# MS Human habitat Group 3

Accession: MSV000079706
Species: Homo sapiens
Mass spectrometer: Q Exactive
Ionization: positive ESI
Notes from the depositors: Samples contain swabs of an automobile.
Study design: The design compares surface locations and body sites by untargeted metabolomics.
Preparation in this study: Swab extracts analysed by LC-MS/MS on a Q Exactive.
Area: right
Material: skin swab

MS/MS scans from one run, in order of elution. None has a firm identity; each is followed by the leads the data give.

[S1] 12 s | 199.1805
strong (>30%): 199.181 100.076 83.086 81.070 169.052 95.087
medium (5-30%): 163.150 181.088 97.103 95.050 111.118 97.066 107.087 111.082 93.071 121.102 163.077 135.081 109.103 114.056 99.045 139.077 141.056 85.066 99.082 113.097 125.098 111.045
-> Ion formula probably C11H23N2O+. The call may need more than this one scan.

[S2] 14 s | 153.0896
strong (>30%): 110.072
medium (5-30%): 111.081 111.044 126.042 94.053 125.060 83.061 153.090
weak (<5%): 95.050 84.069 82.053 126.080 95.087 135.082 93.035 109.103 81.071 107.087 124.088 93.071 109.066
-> Ion C9H13O2+, likely [M+H]+ of C9H12O2; structure open.

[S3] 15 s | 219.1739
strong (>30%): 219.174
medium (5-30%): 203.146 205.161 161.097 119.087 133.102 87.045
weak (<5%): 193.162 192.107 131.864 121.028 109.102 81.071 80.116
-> Ion formula probably C15H23O+.

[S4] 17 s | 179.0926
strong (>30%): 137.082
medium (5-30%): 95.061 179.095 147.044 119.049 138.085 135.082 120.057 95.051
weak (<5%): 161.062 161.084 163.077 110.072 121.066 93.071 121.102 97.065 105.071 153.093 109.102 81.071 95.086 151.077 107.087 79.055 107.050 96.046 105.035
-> Ion C8H11N4O+, likely [M+H]+ of C8H10N4O; structure open. This scan alone may not settle the call. Confidence 0.85.
Peaks: 95.061: C5H7N2+ (loss of C3H4N2O) | 120.057: C6H6N3+ (loss of C2H5NO) | 137.082: C6H9N4+ (loss of C2H2O) | 179.095: precursor

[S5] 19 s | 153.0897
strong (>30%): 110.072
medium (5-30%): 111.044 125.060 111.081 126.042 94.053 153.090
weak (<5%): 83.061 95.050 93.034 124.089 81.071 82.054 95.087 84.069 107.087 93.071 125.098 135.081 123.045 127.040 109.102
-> Ion C9H13O2+, likely [M+H]+ of C9H12O2; structure open.

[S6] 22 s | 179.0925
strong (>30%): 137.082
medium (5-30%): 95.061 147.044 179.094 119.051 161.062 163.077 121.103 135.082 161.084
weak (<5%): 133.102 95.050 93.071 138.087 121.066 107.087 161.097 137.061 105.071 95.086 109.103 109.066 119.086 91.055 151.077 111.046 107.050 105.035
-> Ion formula probably C8H11N4O+. This scan alone may not settle the call. Confidence 0.78.
Peaks: 95.061: C5H7N2+ (loss of C3H4N2O) | 137.082: C6H9N4+ (loss of C2H2O) | 179.094: precursor

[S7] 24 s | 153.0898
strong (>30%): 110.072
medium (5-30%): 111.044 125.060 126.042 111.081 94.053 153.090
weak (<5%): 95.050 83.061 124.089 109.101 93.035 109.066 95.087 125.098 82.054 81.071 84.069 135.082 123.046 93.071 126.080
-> Ion C9H13O2+, likely [M+H]+ of C9H12O2; structure open.

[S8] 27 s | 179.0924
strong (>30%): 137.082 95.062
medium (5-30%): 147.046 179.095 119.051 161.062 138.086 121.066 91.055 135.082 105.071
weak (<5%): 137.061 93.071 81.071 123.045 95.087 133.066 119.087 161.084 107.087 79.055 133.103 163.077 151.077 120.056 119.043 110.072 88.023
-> Ion formula probably C8H11N4O+. This scan alone may not settle the call. Confidence 0.78.
Peaks: 137.082: C6H9N4+ (loss of C2H2O) | 179.095: precursor

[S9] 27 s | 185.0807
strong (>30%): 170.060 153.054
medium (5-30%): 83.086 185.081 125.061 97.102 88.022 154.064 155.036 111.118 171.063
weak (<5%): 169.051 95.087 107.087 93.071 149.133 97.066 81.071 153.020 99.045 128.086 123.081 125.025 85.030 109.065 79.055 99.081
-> Ion C9H13O4+, likely [M+H]+ of C9H12O4; structure open. Much of the strong signal is not assigned to this ion.

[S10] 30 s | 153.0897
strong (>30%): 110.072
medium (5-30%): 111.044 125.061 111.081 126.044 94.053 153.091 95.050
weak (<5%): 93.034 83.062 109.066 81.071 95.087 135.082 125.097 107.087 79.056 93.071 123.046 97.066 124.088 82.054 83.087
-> Ion C9H13O2+, likely [M+H]+ of C9H12O2; structure open.

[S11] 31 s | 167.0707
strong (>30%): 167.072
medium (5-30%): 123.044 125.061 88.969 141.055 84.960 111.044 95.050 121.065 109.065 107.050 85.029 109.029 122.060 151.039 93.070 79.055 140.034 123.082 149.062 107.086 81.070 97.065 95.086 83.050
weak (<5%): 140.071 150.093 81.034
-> Neutral losses: C2H2O to 125.061, CH2O2 to 121.065, C2H4O2 to 107.050, C2H2O3 to 93.070. Fragments with one fitting formula: 141.055 C7H9O3+, 123.044 C7H7O2+, 122.060 C7H8NO+, 121.065 C8H9O+, 111.044 C6H7O2+, 109.065 C7H9O+, 109.029 C6H5O2+, 107.086 C8H11+, 107.050 C7H7O+, 97.065 C6H9O+, 95.086 C7H11+, 95.050 C6H7O+, 93.070 C7H9+, 85.029 C4H5O2+, 83.050 C5H7O+, 81.070 C6H9+, 81.034 C5H5O+, 79.055 C6H7+.

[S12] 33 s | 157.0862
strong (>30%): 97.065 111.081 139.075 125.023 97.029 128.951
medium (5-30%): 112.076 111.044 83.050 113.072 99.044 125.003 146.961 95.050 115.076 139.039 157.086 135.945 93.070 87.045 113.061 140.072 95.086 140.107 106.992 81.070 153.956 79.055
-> Ion C8H13O3+, likely [M+H]+ of C8H12O3; structure open. Confidence 0.90.
Peaks: 79.055: C6H7+ (loss of C2H6O3) | 81.070: C6H9+ (loss of C2H4O3) | 83.050: C5H7O+ (loss of C3H6O2) | 87.045: C4H7O2+ (loss of C4H6O) | 93.070: C7H9+ (loss of CH2O2 + H2O) | 95.050: C6H7O+ (loss of C2H6O2) | 95.086: C7H11+ (loss of CH2O3) | 97.029: C5H5O2+ (loss of C3H8O) | 97.065: C6H9O+ (loss of C2H4O2) | 99.044: C5H7O2+ (loss of C3H6O) | 111.044: C6H7O2+ (loss of C2H6O) | 111.081: C7H11O+ (loss of CH2O2) | 115.076: C6H11O2+ (loss of C2H2O) | 139.075: C8H11O2+ (loss of H2O) | 157.086: precursor

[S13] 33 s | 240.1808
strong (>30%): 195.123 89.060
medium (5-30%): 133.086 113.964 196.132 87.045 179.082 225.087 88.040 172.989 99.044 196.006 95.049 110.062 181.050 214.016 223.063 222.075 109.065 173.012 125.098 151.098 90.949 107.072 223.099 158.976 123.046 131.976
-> Ion C10H26NO5+, likely [M+NH4]+ of C10H22O5; structure open. This scan alone may not settle the call. Confidence 0.76.
Peaks: 87.045: C4H7O2+ | 89.060: C4H9O2+ | 95.049: C6H7O+ | 99.044: C5H7O2+ | 109.065: C7H9O+ | 195.123: C8H19O5+ (loss of C2H7N)
Ranked candidates for C10H22O5 [M+NH4]+: 27% 3,6,9,12-Tetraoxatetradecan-1-ol, CCOCCOCCOCCOCCO | 73% other

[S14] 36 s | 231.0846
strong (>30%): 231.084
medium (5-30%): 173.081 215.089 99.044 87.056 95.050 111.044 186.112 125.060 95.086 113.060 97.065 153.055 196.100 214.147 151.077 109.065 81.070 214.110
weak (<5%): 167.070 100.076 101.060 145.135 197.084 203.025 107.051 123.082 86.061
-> Fragments with one fitting formula: 153.055 C8H9O3+, 125.060 C7H9O2+, 113.060 C6H9O2+, 101.060 C5H9O2+, 100.076 C5H10NO+, 95.050 C6H7O+, 87.056 C3H7N2O+, 81.070 C6H9+.

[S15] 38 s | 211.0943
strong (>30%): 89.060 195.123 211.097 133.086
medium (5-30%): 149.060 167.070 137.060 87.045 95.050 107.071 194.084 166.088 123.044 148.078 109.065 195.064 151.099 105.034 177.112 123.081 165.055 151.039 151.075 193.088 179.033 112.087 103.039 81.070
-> Fragments with one fitting formula: 107.071 C4H11O3+, 103.039 C4H7O3+, 89.060 C4H9O2+, 87.045 C4H7O2+, 81.070 C6H9+.

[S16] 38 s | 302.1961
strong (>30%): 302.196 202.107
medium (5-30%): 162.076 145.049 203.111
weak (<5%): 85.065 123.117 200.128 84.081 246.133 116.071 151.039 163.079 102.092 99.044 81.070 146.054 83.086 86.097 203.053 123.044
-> [M+H]+ of C15H27NO5, probably CC1(C)CC(O)CC(C)(C)N1CCOC(=O)CCC(=O)O. Confidence 0.72.
Peaks: 85.065: C5H9O+ | 123.117: C9H15+ | 145.049: C6H9O4+ (piece *CCOC(=O)CCC(=O)O) | 162.076: C6H12NO4+ | 200.128: C10H18NO3+ | 202.107: C9H16NO4+ | 302.196: precursor
Ranked candidates for C15H27NO5 [M+H]+: 72% CC1(C)CC(O)CC(C)(C)N1CCOC(=O)CCC(=O)O | 28% other

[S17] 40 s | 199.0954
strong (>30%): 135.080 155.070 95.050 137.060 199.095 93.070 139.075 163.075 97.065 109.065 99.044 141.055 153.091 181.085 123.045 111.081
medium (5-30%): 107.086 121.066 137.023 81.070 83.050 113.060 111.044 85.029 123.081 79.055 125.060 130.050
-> Neutral losses: 2 H2O to 163.075, CH2O2 to 153.091, C2H4O2 to 139.075, CH2O2 + H2O to 135.080. Fragments with one fitting formula: 155.070 C8H11O3+, 141.055 C7H9O3+, 135.080 C9H11O+, 130.050 C5H8NO3+, 125.060 C7H9O2+, 123.081 C8H11O+, 123.045 C7H7O2+, 113.060 C6H9O2+, 111.081 C7H11O+, 111.044 C6H7O2+, 109.065 C7H9O+, 107.086 C8H11+, 99.044 C5H7O2+, 97.065 C6H9O+, 95.050 C6H7O+, 93.070 C7H9+, 85.029 C4H5O2+, 83.050 C5H7O+, 81.070 C6H9+, 79.055 C6H7+.

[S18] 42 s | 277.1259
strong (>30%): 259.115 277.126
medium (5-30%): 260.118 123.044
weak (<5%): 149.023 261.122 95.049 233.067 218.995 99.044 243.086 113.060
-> Ion C10H22NaO7+, likely [M+Na]+ of C10H22O7; structure open. Confidence 0.76.
Peaks: 123.044: C7H7O2+ | 259.115: C10H20NaO6+ (loss of H2O) | 277.126: precursor
Ranked candidates for C10H22O7 [M+Na]+: 10% Dipentaerythritol, OCC(CO)(CO)COCC(CO)(CO)CO | 90% other

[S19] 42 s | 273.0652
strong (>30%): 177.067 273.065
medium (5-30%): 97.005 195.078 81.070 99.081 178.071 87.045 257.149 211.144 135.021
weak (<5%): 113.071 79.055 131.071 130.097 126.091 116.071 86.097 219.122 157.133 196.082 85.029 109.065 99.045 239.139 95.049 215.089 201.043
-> Candidate ion formulas, none certain: C14H15ClNaO2+ 0.09. Fragments with one fitting formula: 99.081 C6H11O+, 87.045 C4H7O2+, 81.070 C6H9+.
